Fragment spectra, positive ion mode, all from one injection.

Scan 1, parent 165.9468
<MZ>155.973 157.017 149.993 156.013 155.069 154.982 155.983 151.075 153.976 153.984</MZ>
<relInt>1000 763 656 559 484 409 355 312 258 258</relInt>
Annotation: Reads as inorganic or metal-containing ion. A better scan would help confirm this. RT = 186 s

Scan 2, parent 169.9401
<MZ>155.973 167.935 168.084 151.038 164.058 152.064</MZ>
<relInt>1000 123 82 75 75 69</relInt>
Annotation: Reads as inorganic or metal-containing ion. A better scan would help confirm this. RT = 190 s

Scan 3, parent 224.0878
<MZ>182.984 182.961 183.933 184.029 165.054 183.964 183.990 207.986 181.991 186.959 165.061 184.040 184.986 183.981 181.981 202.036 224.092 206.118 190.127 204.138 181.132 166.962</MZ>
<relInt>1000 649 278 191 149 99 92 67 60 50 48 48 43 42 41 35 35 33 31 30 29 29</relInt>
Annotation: Reads as inorganic or metal-containing ion. RT = 191 s

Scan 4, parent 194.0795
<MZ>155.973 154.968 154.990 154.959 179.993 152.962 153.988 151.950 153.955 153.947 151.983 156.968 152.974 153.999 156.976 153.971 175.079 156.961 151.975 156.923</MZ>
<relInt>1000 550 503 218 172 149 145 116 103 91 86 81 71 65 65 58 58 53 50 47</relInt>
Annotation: Reads as inorganic or metal-containing ion. A better scan would help confirm this. RT = 191 s

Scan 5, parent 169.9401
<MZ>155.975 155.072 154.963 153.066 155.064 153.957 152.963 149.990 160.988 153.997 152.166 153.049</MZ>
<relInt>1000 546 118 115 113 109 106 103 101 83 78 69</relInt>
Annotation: Reads as inorganic or metal-containing ion. A better scan would help confirm this. RT = 192 s

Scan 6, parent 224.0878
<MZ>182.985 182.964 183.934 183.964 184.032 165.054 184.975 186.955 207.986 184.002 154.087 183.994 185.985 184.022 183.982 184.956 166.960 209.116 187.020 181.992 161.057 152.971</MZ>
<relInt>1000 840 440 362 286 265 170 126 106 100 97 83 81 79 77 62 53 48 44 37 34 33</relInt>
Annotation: Reads as inorganic or metal-containing ion. RT = 193 s

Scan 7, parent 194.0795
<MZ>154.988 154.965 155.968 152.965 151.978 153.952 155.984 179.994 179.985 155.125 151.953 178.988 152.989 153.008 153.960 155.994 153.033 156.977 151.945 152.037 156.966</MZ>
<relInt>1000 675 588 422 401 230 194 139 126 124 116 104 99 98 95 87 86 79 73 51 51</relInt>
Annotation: Reads as inorganic or metal-containing ion. A better scan would help confirm this. RT = 193 s

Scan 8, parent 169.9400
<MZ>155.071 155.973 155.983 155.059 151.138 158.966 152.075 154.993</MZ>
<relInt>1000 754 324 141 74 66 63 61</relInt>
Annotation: Reads as inorganic or metal-containing ion. A better scan would help confirm this. RT = 195 s

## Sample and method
Study design: Eelgrass (Zostera marina) leaf surface and whole tissue metabolites were compared across extraction methods by LC-MS/MS to understand chemical defence against epiphytic yeasts. Surface extracts were obtained by C18 adsorption or isopropanol dipping, and whole leaf extracts by methanol extraction before and after surface removal.
Run type: blank
Method: UPLC-QTOF DDA MS/MS, 1 uL injection
Data set: Zostera 171106 CDWpeak 150-1200mz
